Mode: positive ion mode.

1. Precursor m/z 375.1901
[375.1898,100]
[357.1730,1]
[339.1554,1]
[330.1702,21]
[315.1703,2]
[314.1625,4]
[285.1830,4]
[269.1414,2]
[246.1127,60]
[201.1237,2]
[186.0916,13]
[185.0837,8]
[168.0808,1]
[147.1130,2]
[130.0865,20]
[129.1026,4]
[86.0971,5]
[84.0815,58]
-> Neutral losses: CH3NO to 330.1702. Low-mass fragments fit 130.0865 C6H12NO2+, 129.1026 C6H13N2O+, 86.0971 C5H12N+, 84.0815 C5H10N+. Often a marker: 84.0815 (lysine or pipecolate immonium); isomers are possible. tR 0.5 min.

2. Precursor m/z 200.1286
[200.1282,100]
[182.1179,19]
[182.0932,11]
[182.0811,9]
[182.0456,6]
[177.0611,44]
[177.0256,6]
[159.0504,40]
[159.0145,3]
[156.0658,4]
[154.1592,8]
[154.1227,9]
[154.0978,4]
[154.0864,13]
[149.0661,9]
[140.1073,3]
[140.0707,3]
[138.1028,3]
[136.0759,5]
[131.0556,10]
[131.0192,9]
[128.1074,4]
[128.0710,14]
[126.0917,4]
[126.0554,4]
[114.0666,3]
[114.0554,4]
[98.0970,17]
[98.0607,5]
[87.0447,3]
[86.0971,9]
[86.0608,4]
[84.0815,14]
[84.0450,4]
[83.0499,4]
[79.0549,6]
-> Ion formula probably C10H18NO3+. tR 0.5 min.

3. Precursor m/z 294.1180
[276.1437,15]
[276.1077,11] (C11H18NO7+ (loss of H2O))
[258.1340,8]
[248.1497,7]
[230.1388,13]
[212.1283,2]
[210.1125,3]
[206.1177,4]
[186.0763,19] (C8H12NO4+ (loss of C3H8O4))
[168.0657,23] (C8H10NO3+ (loss of C3H10O5))
[144.1021,5] (C7H14NO2+ (loss of C4H6O6))
[144.0657,22] (C6H10NO3+ (loss of C5H10O5))
[138.0551,100] (C7H8NO2+ (loss of C4H12O6))
[132.1021,5] (C6H14NO2+ (loss of C5H6O6))
[130.0865,3]
[129.1025,4]
[127.0393,3]
[126.0553,29] (C6H8NO2+ (loss of C5H12O6))
[109.0288,2]
[98.0606,6] (C5H8NO+ (loss of C6H12O7))
[97.0290,2]
[96.0449,5] (C5H6NO+ (loss of C6H14O7))
[88.1127,15] (C5H14N+)
[88.0399,5] (C3H6NO2+)
[86.0971,5] (C5H12N+)
[84.0814,20] (C5H10N+)
[84.0451,9] (C4H6NO+)
-> Tentatively N-Acetylmuramic Acid, CC(=O)NC1C(O)OC(CO)C(O)C1OC(C)C(=O)O (C11H19NO8, [M+H]+). Class: Organooxygen compounds. Estimated probability 0.61. tR 0.5 min.
Candidates for C11H19NO8 [M+H]+, with the chance of each: N-Acetylmuramic Acid, CC(=O)NC1C(O)OC(CO)C(O)C1OC(C)C(=O)O 0.68; none of these 0.32

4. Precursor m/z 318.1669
[300.1519,3]
[256.1294,18] (C11H18N3O4+ (loss of C2H6O2))
[231.1335,3]
[217.1180,4] (C9H17N2O4+ (loss of C4H7NO2))
[216.9863,6]
[214.0712,2]
[213.0872,2]
[205.9701,7]
[203.1029,24] (C8H15N2O4+ (loss of C5H9NO2))
[199.1079,2]
[175.1080,30] (C7H15N2O3+ (loss of C6H9NO3))
[173.0925,3]
[159.0765,5] (C6H11N2O3+ (loss of C7H13NO3))
[158.1182,2]
[158.0926,8] (C6H12N3O2+ (loss of C7H12O4))
[157.1332,3]
[157.0974,13] (C7H13N2O2+ (loss of C6H11NO4))
[151.0372,2]
[147.0766,7] (C5H11N2O3+ (loss of C8H13NO3))
[144.1022,9] (C7H14NO2+ (loss of C6H10N2O4))
[143.1179,4]
[142.0865,8] (C7H12NO2+ (loss of C6H12N2O4))
[130.0866,41] (C6H12NO2+ (loss of C7H12N2O4))
[130.0503,5] (C5H8NO3+ (loss of C8H16N2O3))
[129.1026,4]
[126.0915,3]
[116.0711,100] (C5H10NO2+)
[114.0554,2]
[112.0763,9] (C6H10NO+)
[111.0558,4]
[89.1159,2]
[88.1128,72] (C5H14N+)
[86.0971,8] (C5H12N+)
[84.0816,11] (C5H10N+)
[84.0451,4]
-> [M+H]+ of C13H23N3O6; a weak lead is Thr-Thr-Pro, CC(O)C(N)C(=O)NC(C(=O)N1CCCC1C(=O)O)C(C)O or something close to it. Class: Carboxylic acids and derivatives. Estimated probability 0.50. tR 0.5 min.
Candidates for C13H23N3O6 [M+H]+, with the chance of each: Thr-Thr-Pro, CC(O)C(N)C(=O)NC(C(=O)N1CCCC1C(=O)O)C(C)O 0.21; none of these 0.79

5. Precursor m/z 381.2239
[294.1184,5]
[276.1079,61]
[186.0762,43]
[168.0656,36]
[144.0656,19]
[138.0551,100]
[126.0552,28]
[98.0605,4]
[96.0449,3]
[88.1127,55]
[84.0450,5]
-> Low-mass fragments fit 144.0656 C6H10NO3+, 138.0551 C7H8NO2+, 126.0552 C6H8NO2+, 88.1127 C5H14N+, 84.0450 C4H6NO+. tR 0.5 min.

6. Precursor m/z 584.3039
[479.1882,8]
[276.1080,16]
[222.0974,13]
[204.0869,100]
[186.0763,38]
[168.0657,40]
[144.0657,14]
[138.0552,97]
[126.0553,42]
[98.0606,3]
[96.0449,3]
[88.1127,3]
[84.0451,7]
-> Low-mass fragments fit 144.0657 C6H10NO3+, 138.0552 C7H8NO2+, 126.0553 C6H8NO2+, 84.0451 C4H6NO+. Formula candidates: C27H47NNaO11+ (score 0.26, explains 96%). tR 0.5 min.

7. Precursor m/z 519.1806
[519.1804,100] (C19H32N2NaO13+ (precursor))
[501.1684,4] (C19H30N2NaO12+ (loss of H2O))
[459.1593,1]
[447.1591,31] (C16H28N2NaO11+ (loss of C3H4O2))
[429.1486,13] (C16H26N2NaO10+ (loss of C3H6O3))
[411.1382,2] (C16H24N2NaO9+ (loss of C3H8O4))
[351.1166,1] (C14H20N2NaO7+ (loss of C5H12O6))
[346.1109,5] (C12H21NNaO9+ (loss of C7H11NO4))
[327.1170,1]
[316.1005,20] (C11H19NNaO8+)
[298.0908,2] (C11H17NNaO7+)
[244.0794,15] (C8H15NNaO6+)
[226.0690,23] (C8H13NNaO5+)
[220.1547,7] (C10H22NO4+)
[208.0584,3] (C8H11NNaO4+)
[202.1441,8] (C10H20NO3+)
[166.0476,1]
[148.0372,2] (C6H7NNaO2+)
[146.0815,1]
[144.0655,1]
[138.0554,4] (C7H8NO2+)
[126.0551,1]
[113.0212,1]
[88.1128,3] (C5H14N+)
-> Likely (NAG)(NAM)-None, CC(=O)NC1C(OC2C(CO)OC(O)C(NC(C)=O)C2OC(C)C(=O)O)OC(CO)C(O)C1O (C19H32N2O13, [M+Na]+). Class: Organooxygen compounds. Estimated probability 0.74. tR 0.5 min.
Candidates for C19H32N2O13 [M+Na]+, with the chance of each: (NAG)(NAM)-None, CC(=O)NC1C(OC2C(CO)OC(O)C(NC(C)=O)C2OC(C)C(=O)O)OC(CO)C(O)C1O 0.74; CC(=O)NC(C=O)C(OC(C)C(=O)O)C(OC1OC(CO)C(O)C(O)C1NC(C)=O)C(O)CO 0.10; beta-MurNAc-(1->4)-GlcpNAc, CC(=O)NC1C(O)OC(CO)C(OC2OC(CO)C(O)C(OC(C)C(=O)O)C2NC(C)=O)C1O 0.03; none of these 0.13

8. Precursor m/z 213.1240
[213.1235,100] (C10H17N2O3+ (precursor))
[203.0514,4]
[196.0977,2] (C10H14NO3+ (loss of NH3))
[196.0820,14]
[196.0625,3]
[195.1129,8] (C10H15N2O2+ (loss of H2O))
[195.0794,13]
[185.1286,7] (C9H17N2O2+ (loss of CO))
[185.1036,2]
[185.0412,2]
[181.1106,2]
[177.1024,4] (C10H13N2O+ (loss of 2 H2O))
[170.0811,2]
[169.0972,2] (C8H13N2O2+ (loss of C2H4O))
[168.1019,2] (C9H14NO2+ (loss of CH3NO))
[168.0655,2] (C8H10NO3+ (loss of C2H7N))
[167.1180,8] (C9H15N2O+ (loss of CH2O2))
[167.0810,4] (C8H11N2O2+ (loss of C2H6O))
[153.0651,3]
[151.0867,3] (C8H11N2O+ (loss of C2H6O2))
[149.0710,7] (C8H9N2O+ (loss of C2H8O2))
[126.0749,3]
[126.0553,2] (C6H8NO2+ (loss of C4H9NO))
[125.0713,10] (C6H9N2O+ (loss of C4H8O2))
[124.0760,2] (C7H10NO+ (loss of C3H7NO2))
[123.0920,2]
[116.0710,42] (C5H10NO2+ (loss of C5H7NO))
[112.0874,1]
[110.0970,4] (C7H12N+ (loss of C3H5NO3))
[100.0763,2] (C5H10NO+ (loss of C5H7NO2))
[98.0606,2] (C5H8NO+ (loss of C5H9NO2))
[88.1126,3] (C5H14N+ (loss of C5H3NO3))
[87.0447,2] (C4H7O2+ (loss of C6H10N2O))
[86.0970,2] (C5H12N+ (loss of C5H5NO3))
[84.0814,9] (C5H10N+ (loss of C5H7NO3))
[82.0658,1]
-> Ion C10H17N2O3+, likely [M+H]+ of C10H16N2O3; structure open. Class: Carboxylic acids and derivatives. Estimated probability 0.73. tR 0.5 min.

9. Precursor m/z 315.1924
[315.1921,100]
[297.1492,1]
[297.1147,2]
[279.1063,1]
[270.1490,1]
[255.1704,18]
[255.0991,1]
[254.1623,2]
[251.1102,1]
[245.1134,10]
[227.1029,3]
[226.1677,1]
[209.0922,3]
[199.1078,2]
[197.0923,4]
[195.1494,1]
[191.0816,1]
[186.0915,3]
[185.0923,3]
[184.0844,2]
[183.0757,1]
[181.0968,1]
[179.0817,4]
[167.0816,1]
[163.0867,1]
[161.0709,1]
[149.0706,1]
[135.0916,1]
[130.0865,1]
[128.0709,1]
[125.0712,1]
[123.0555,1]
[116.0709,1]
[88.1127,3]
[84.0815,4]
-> Low-mass fragments fit 130.0865 C6H12NO2+, 88.1127 C5H14N+, 84.0815 C5H10N+. Often a marker: 84.0815 (lysine or pipecolate immonium); isomers are possible. Formula candidates: C15H27N2O5+ (score 0.16, explains 82%). tR 0.6 min.

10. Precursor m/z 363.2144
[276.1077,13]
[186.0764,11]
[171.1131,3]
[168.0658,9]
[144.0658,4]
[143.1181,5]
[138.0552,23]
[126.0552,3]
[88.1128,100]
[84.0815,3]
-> Low-mass fragments fit 138.0552 C7H8NO2+, 88.1128 C5H14N+. Formula candidates: C16H31N2O7+ (score 0.08, explains 95%). tR 0.6 min.

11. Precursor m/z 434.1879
[434.1895,100] (C17H32N5O4S2+ (precursor))
[417.1617,2] (C17H29N4O4S2+ (loss of NH3))
[416.1786,8] (C17H30N5O3S2+ (loss of H2O))
[392.1792,4] (C15H30N5O3S2+ (loss of C2H2O))
[375.1519,3] (C15H27N4O3S2+ (loss of C2H5NO))
[374.1686,3] (C15H28N5O2S2+ (loss of C2H4O2))
[347.1572,2]
[323.1573,10] (C12H27N4O2S2+ (loss of C5H5NO2))
[306.1308,5] (C12H24N3O2S2+ (loss of C5H8N2O2))
[305.0843,3]
[304.1147,2] (C12H22N3O2S2+ (loss of C5H10N2O2))
[272.1430,3] (C12H22N3O2S+ (loss of C5H10N2O2S))
[266.0992,2] (C9H20N3O2S2+ (loss of C8H12N2O2))
[257.1974,4] (C12H25N4O2+ (loss of C5H7NO2S2))
[240.1711,3] (C12H22N3O2+ (loss of C5H10N2O2S2))
[235.0571,3]
[220.1546,44] (C10H22NO4+)
[215.0852,1]
[202.1440,40] (C10H20NO3+)
[201.0695,16]
[198.1609,1]
[183.1129,3] (C9H15N2O2+)
[169.0973,23] (C8H13N2O2+)
[160.1333,2]
[159.0588,2] (C6H11N2OS+)
[151.0869,2] (C8H11N2O+)
[146.0814,5] (C6H12NO3+)
[130.1228,2]
[129.1392,1]
[127.0869,9] (C6H11N2O+)
[112.1125,3] (C7H14N+)
[112.0398,3] (C5H6NO2+)
[110.0970,2] (C7H12N+)
[100.1126,2]
[88.1127,9] (C5H14N+)
[84.0815,3] (C5H10N+)
-> Ion C17H32N5O4S2+, likely [M+H]+ of C17H31N5O4S2; structure open. This scan alone may not settle the call. Estimated probability 0.75. tR 0.6 min.

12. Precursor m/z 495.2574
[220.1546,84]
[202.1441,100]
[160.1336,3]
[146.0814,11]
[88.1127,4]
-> Low-mass fragments fit 146.0814 C6H12NO3+. tR 0.6 min.

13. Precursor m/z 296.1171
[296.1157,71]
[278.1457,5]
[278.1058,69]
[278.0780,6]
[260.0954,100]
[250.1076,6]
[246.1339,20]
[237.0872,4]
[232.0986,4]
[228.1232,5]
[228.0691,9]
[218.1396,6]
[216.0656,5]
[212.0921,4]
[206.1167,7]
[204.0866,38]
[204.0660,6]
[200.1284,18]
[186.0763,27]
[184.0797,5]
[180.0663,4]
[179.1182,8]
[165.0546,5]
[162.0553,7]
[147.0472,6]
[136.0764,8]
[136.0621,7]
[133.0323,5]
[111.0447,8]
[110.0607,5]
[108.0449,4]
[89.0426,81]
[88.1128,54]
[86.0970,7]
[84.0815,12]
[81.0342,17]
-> Neutral losses: H2O to 278.1058, 2 H2O to 260.0954. Low-mass fragments fit 136.0764 C8H10NO+, 136.0621 C5H6N5+, 111.0447 C6H7O2+, 110.0607 C6H8NO+, 88.1128 C5H14N+, 86.0970 C5H12N+, 84.0815 C5H10N+, 81.0342 C5H5O+. Formula candidates: C11H22NO6S+ (score 0.17, explains 88%). tR 0.6 min.

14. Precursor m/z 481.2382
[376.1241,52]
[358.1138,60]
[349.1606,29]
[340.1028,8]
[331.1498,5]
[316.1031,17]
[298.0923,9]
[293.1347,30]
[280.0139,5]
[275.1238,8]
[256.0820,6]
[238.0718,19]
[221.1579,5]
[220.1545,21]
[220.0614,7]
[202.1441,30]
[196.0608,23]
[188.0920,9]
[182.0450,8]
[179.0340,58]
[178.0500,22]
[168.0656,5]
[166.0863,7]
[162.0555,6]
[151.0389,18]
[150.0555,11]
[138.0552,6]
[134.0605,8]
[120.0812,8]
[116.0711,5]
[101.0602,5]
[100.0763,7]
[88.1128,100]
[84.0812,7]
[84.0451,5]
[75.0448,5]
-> Low-mass fragments fit 138.0552 C7H8NO2+, 120.0812 C8H10N+, 101.0602 C5H9O2+, 100.0763 C5H10NO+, 88.1128 C5H14N+, 84.0812 C5H10N+, 75.0448 C3H7O2+. tR 0.6 min.

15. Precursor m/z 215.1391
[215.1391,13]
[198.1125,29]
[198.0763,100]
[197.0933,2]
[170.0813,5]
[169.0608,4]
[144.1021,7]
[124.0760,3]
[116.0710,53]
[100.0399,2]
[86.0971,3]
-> Ion C10H19N2O3+, likely [M+H]+ of C10H18N2O3; structure open. Much of the strong signal is not assigned to this ion. tR 0.6 min.

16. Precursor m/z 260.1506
[260.1501,47] (C12H22NO5+ (precursor))
[242.1385,37] (C12H20NO4+ (loss of H2O))
[242.1023,16]
[232.1550,7] (C11H22NO4+ (loss of CO))
[224.1282,7] (C12H18NO3+ (loss of 2 H2O))
[214.1440,93] (C11H20NO3+ (loss of CH2O2))
[214.1116,12]
[214.0721,8]
[199.1003,9]
[196.1327,15] (C11H18NO2+ (loss of CH2O2 + H2O))
[196.0603,5]
[189.1235,8]
[185.1287,24]
[173.1290,6]
[157.1338,91]
[145.0735,20]
[144.1018,8] (C7H14NO2+ (loss of C5H8O3))
[142.0865,5] (C7H12NO2+ (loss of C5H10O3))
[140.1075,5] (C8H14NO+ (loss of C4H8O4))
[132.1023,8] (C6H14NO2+ (loss of C6H8O3))
[130.0864,5] (C6H12NO2+ (loss of C6H10O3))
[130.0501,6] (C5H8NO3+ (loss of C7H14O2))
[129.0550,6] (C6H9O3+ (loss of C6H13NO2))
[128.0710,11] (C6H10NO2+ (loss of C6H12O3))
[116.0709,6] (C5H10NO2+ (loss of C7H12O3))
[111.0447,9] (C6H7O2+ (loss of C6H15NO3))
[100.0763,5] (C5H10NO+ (loss of C7H12O4))
[98.0970,6] (C6H12N+ (loss of C6H10O5))
[98.0607,6] (C5H8NO+ (loss of C7H14O4))
[88.1127,19] (C5H14N+ (loss of C7H8O5))
[88.0400,6] (C3H6NO2+ (loss of C9H16O3))
[86.0971,100] (C5H12N+ (loss of C7H10O5))
[84.0815,17] (C5H10N+ (loss of C7H12O5))
[84.0450,5] (C4H6NO+ (loss of C8H16O4))
[83.0498,6] (C5H7O+ (loss of C7H15NO4))
[81.0342,14] (C5H5O+ (loss of C7H17NO4))
-> Ion formula probably C12H22NO5+. This scan alone may not settle the call. Estimated probability 0.52. tR 0.6 min.

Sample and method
Sample origin: Mus musculus
Acquired on: Q Exactive
Preparation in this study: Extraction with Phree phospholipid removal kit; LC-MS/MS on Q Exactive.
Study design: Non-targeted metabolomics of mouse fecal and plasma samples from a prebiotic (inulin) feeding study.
Material: feces
Treatment: inulin prebiotic
Extract: Phree phospholipid removal kit
Data set: Plasma and Fecal Samples
